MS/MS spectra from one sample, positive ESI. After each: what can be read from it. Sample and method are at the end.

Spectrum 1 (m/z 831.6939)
{"ions": {"104.112": 10,"125.005": 14,"184.076": [100, "C12H10NO+"],"185.077": 19,"284.307": 15,"360.272": 13,"369.338": 12,"376.713": 12,"438.256": 10,"494.794": 10,"525.100": 15,"584.313": 13,"632.617": [12, "C45H78N+ loss of C2H18NO7P"],"647.589": 10,"647.625": 10,"687.632": 11,"689.653": 10,"787.475": 11,"811.050": 13,"812.993": 12,"828.889": 10,"829.067": 10}}
Result: Best ion formula, uncertain: C47H96N2O7P+. RT 434 s.

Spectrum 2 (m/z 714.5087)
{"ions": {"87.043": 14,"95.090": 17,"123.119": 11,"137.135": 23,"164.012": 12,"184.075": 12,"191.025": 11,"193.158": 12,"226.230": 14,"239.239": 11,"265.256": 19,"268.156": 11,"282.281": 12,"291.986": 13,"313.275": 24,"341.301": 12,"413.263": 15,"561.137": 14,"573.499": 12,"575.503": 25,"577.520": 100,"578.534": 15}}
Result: Fragments with one fitting formula: 87.043 C4H7O2+. No formula scored well. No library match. RT 454 s.

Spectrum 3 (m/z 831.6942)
{"ions": {"86.100": 8,"103.966": 7,"104.102": 9,"146.984": [7, "C4H4O4P+"],"154.943": 10,"184.074": [100, "C5H15NO4P+"],"184.107": 17,"185.080": [6, "C9H13O4+"],"237.133": 6,"265.299": 7,"370.707": 7,"419.901": 7,"499.061": 8,"603.521": 7,"618.616": [6, "C41H80NO2+"],"631.612": 6,"648.621": 6,"689.644": 8,"741.271": 7,"813.072": 6,"829.078": 6,"831.699": [8, "C47H96N2O7P+ (precursor)"]}}
Result: Best ion formula, uncertain: C47H96N2O7P+. Class: Glycerophospholipids. (p = 0.74). RT 458 s.

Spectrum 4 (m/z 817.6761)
{"ions": {"115.086": [8, "C5H11N2O+"],"184.074": [100, "C5H15NO4P+"],"185.079": 18,"223.095": [9, "C12H15O4+"],"356.955": 9,"396.893": 10,"516.747": 12,"531.244": 11,"535.413": [9, "C29H60O6P+"],"564.509": [7, "C32H71NO4P+"],"675.628": 10,"704.920": 7,"726.575": 8,"748.095": 7,"761.500": 8,"762.489": 13,"764.039": 9,"784.566": 9,"789.451": 9,"797.065": 10,"801.640": 9,"817.666": 13}}
Result: A weak lead: PC O-38:2, C46H90NO7P, [M+NH4]+. A better scan would help confirm this. (p = 0.69). RT 465 s.

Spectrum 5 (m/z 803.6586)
{"ions": {"98.985": [11, "H4O4P+"],"151.993": 9,"180.063": 10,"183.898": 11,"184.074": [100, "C5H15NO4P+"],"185.079": 13,"186.083": 14,"211.094": 10,"376.131": 10,"440.844": 9,"543.720": 11,"598.992": 8,"604.586": [12, "C43H74N+ loss of C2H18NO7P"],"625.363": 12,"659.603": 9,"661.539": 8,"662.624": [10, "C39H85NO4P+ loss of C6H7NO3"],"690.904": 10,"693.964": 8,"703.285": 9,"741.569": 11,"764.413": 11}}
Result: Best ion formula, uncertain: C45H92N2O7P+. RT 476 s.

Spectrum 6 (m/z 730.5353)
{"ions": {"86.096": [10, "C5H12N+"],"102.917": 9,"106.982": 10,"111.119": 8,"113.129": 10,"156.120": 9,"184.074": [100, "C5H15NO4P+"],"205.106": [8, "C9H17O5+"],"242.273": 9,"294.277": [11, "C19H36NO+"],"353.305": [10, "C22H41O3+"],"372.217": 10,"400.008": 8,"415.319": 9,"484.331": 11,"492.233": 9,"589.512": 22,"590.527": [14, "C34H73NO4P+ loss of C6H4O4"],"591.532": 20,"592.529": [8, "C37H70NO4+ loss of C3H7O4P"],"726.554": 9,"730.535": [9, "C40H77NO8P+ (precursor)"]}}
Result: Best ion formula, uncertain: C40H77NO8P+. Class: Glycerophospholipids. (p = 0.74). RT 492 s.

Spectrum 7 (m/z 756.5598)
{"ions": {"86.100": 16,"110.048": 10,"120.962": 9,"122.938": 10,"125.005": 13,"148.044": 9,"150.992": 13,"151.151": 9,"160.042": 11,"165.019": [10, "C8H5O4+"],"184.074": 100,"184.122": 12,"185.075": 10,"193.197": [9, "C14H25+"],"209.117": [11, "C12H17O3+"],"309.189": 11,"346.883": 11,"570.533": 10,"611.522": 9,"640.980": 10,"661.617": 9,"697.456": 9}}
Result: A weak lead: PC 34:3, C42H78NO8P, [M+H]+. A better scan would help confirm this. (p = 0.65). RT 494 s.

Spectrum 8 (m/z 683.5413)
{"ions": {"85.102": [6, "C6H13+"],"118.059": 8,"168.977": 5,"247.243": [8, "C18H31+"],"297.148": 5,"299.218": [5, "C15H32NaO4+"],"313.782": 6,"351.318": 6,"353.187": 5,"353.267": 100,"353.320": 6,"354.271": 19,"355.276": 5,"356.269": 4,"382.352": 4,"442.303": 4,"496.264": 4,"551.328": 5,"551.834": 5,"590.341": 5,"607.077": 6,"621.403": 5}}
Result: Composition C38H76NaO8+; not identified further. A better scan would help confirm this. (p = 0.95). RT 505 s.

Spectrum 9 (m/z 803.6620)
{"ions": {"102.961": 6,"104.110": 6,"133.079": 5,"146.973": 5,"184.074": 100,"185.072": 12,"185.105": [5, "C5H18N2O3P+"],"210.116": 8,"221.134": [6, "C17H17+"],"264.270": [8, "C18H34N+"],"313.260": 7,"344.732": 6,"378.324": 5,"474.901": 5,"511.110": 6,"556.588": 5,"662.613": 5,"726.398": 5,"763.034": 5,"769.461": 6,"782.623": 6,"803.663": [10, "C45H92N2O7P+ (precursor)"]}}
Result: Best ion formula, uncertain: C45H92N2O7P+. (p = 0.71). RT 509 s.

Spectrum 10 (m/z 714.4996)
{"ions": {"84.871": 5,"86.095": 6,"107.091": 5,"109.103": 5,"135.116": [5, "C10H15+"],"146.984": [6, "C4H4O4P+"],"149.133": [7, "C11H17+"],"184.070": 7,"200.985": 5,"203.127": [5, "C10H19O4+"],"239.239": [10, "C16H31O+"],"247.244": [5, "C18H31+"],"265.253": [7, "C18H33O+"],"282.281": [5, "C18H36NO+"],"306.273": 5,"570.557": 5,"573.478": 8,"575.505": 25,"576.502": [11, "C36H66NO4+ loss of CH8NaO4P"],"577.434": 7,"577.517": [100, "C35H70NaO4+ loss of C2H4NO4P"],"578.523": 9}}
Result: Best ion formula, uncertain: C37H74NNaO8P+. This ion alone may not settle the call. (p = 0.77). RT 528 s.

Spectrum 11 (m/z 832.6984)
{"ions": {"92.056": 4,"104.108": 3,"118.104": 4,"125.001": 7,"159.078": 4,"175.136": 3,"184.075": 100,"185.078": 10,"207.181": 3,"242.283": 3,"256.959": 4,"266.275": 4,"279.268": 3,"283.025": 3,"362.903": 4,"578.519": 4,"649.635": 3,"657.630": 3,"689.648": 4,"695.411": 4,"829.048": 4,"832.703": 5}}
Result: Best ion formula, uncertain: C47H96N2O7P+. RT 529 s.

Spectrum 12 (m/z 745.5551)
{"ions": {"164.008": 22,"164.152": 9,"184.073": [100, "C5H15NO4P+"],"205.101": [10, "C16H13+"],"261.219": 11,"265.250": 18,"265.277": 10,"306.288": 10,"341.304": [12, "C21H41O3+"],"353.301": 13,"363.790": 10,"382.321": 11,"407.337": 11,"549.507": [12, "C39H65O+ loss of CH13N2O7P"],"577.509": 17,"603.540": 29,"604.538": 28,"605.538": 31,"606.559": 20,"606.643": 10,"648.597": 11,"698.492": 13}}
Result: Best ion formula, uncertain: C40H78N2O8P+. A better scan would help confirm this. (p = 0.56). RT 529 s.

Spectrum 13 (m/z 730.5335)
{"ions": {"44.983": 8,"71.032": 7,"86.098": 8,"123.116": [9, "C9H15+"],"125.004": 7,"136.065": 7,"156.864": 7,"164.012": 7,"184.074": [100, "C5H15NO4P+"],"185.077": 11,"233.232": 6,"234.052": [7, "C8H13NO5P+"],"240.235": 8,"251.239": [6, "C17H31O+"],"257.247": [7, "C16H33O2+"],"339.302": [7, "C25H39+"],"418.766": 7,"453.286": 7,"589.513": 15,"590.536": 9,"591.530": 22,"669.494": 6}}
Result: Best ion formula, uncertain: C40H77NO8P+. (p = 0.74). RT 531 s.

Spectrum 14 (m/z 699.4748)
{"ions": {"115.110": 5,"117.093": 8,"118.096": 4,"180.968": 4,"184.074": 100,"186.125": 22,"215.145": [5, "C15H19O+"],"216.152": 5,"273.182": [5, "C13H25N2O4+"],"291.223": 6,"302.213": [9, "C19H28NO2+"],"303.805": 5,"457.293": 6,"539.311": [5, "C29H48O7P+ loss of C8H20N2O"],"563.390": 4,"578.575": 6,"603.538": 4,"605.539": 6,"679.470": 5,"682.039": 4,"695.625": 5,"696.443": 5}}
Result: Best ion formula, uncertain: C37H68N2O8P+. RT 546 s.

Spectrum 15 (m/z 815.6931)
{"ions": {"53.004": 4,"134.104": 4,"157.116": 4,"184.074": [100, "C5H15NO4P+"],"185.078": 11,"185.132": 4,"200.124": 6,"242.840": 4,"245.927": 4,"264.270": [7, "C18H34N+"],"274.960": 4,"274.986": 5,"313.275": 4,"327.233": 4,"352.355": 4,"379.148": 4,"437.271": 4,"577.513": 11,"578.517": 7,"633.585": 5,"634.559": 4,"776.381": 4}}
Result: Best ion formula, uncertain: C47H96N2O6P+. A better scan would help confirm this. (p = 0.59). RT 569 s.

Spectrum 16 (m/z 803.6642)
{"ions": {"60.933": 11,"87.045": [9, "C4H7O2+"],"136.074": [9, "C8H10NO+"],"175.136": 9,"184.075": [100, "C12H10NO+"],"185.080": 10,"194.112": 10,"349.272": 9,"367.225": 8,"445.301": [8, "C19H46N2O7P+"],"504.704": 9,"535.119": 12,"545.492": 8,"602.574": 8,"619.536": 10,"621.477": 10,"659.599": 8,"660.594": [13, "C42H78NO4+ loss of C3H14NO3P"],"745.484": 8,"800.718": 9,"800.959": 8,"803.666": [9, "C45H92N2O7P+ (precursor)"]}}
Result: Likely the lipid SM 40:1;O3 (C45H91N2O7P, [M+H]+). (p = 0.74). RT 579 s.

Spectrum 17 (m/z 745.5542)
{"ions": {"99.093": 20,"108.088": 18,"117.096": 31,"121.104": 15,"131.038": 15,"157.123": [19, "C9H17O2+"],"166.124": [16, "C10H16NO+"],"175.130": 33,"184.075": [90, "C12H10NO+"],"185.079": 20,"198.048": 18,"214.137": 20,"231.174": [16, "C16H23O+"],"233.177": 15,"294.275": 15,"389.248": 20,"577.506": 16,"603.534": 100,"604.538": 33,"605.541": 53,"605.622": 16,"606.561": 48}}
Result: Best ion formula, uncertain: C40H78N2O8P+. A better scan would help confirm this. (p = 0.58). RT 583 s.

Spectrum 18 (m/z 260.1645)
{"ions": {"61.982": 7,"79.879": 8,"103.070": 9,"118.063": 8,"123.091": 8,"133.053": 9,"136.088": 7,"146.062": 52,"147.068": 28,"147.157": 7,"148.082": 10,"156.083": 7,"162.057": 8,"174.056": [9, "C10H8NO2+ loss of C6H14"],"175.064": 100,"176.068": 32,"184.106": 7,"188.074": 27,"189.039": 8,"200.109": 7,"202.080": 11,"260.164": [45, "C16H22NO2+ (precursor)"]}}
Result: Likely formula C16H21NO2 ([M+H]+, ion C16H22NO2+). Class: Quinolines and derivatives. (p = 0.86). RT 583 s.
Chance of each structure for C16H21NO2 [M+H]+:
0.31 2-heptyl-3-hydroxy-4(1H)-Quinolone, CCCCCCCc1nc2ccccc2c(O)c1O
0.69 not listed

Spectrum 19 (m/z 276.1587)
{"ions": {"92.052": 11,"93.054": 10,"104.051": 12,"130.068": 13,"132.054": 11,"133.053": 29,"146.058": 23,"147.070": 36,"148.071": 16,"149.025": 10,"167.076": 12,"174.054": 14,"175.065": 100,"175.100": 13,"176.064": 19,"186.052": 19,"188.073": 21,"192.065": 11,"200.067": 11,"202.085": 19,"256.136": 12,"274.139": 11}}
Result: Likely formula C16H21NO3 ([M+H]+, ion C16H22NO3+). Some main peaks are unassigned, so the spectrum may be mixed. RT 585 s.

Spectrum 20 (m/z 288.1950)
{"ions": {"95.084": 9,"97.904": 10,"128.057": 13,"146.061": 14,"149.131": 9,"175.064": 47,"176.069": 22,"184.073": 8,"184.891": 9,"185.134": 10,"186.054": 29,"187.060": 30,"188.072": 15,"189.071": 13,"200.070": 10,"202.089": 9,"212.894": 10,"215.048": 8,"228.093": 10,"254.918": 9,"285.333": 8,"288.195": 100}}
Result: Best ion formula, uncertain: C18H26NO2+. RT 589 s.

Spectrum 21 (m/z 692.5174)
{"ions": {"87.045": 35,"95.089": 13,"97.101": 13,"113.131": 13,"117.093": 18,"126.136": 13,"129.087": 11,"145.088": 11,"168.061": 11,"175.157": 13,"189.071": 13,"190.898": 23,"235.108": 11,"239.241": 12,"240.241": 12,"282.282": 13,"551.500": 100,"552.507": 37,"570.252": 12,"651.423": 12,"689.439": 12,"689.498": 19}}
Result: Composition C37H75NO8P+; not identified further. A better scan would help confirm this. RT 594 s.

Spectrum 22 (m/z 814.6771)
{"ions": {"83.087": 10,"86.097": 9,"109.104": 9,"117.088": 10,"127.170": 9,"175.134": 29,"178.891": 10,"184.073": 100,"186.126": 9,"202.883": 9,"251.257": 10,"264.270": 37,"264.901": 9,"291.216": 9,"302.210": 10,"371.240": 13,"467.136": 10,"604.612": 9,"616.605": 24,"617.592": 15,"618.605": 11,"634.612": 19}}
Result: Mass differences fit C6H12O6 to 634.612. Fragments with one fitting formula: 86.097 C5H12N+. No formula scored well. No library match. RT 605 s.

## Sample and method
MS platform: maXis
Run type: blank
Title: CF Strains ASM Media
Keywords: Cystic Fibrosis, isolates, pathogen
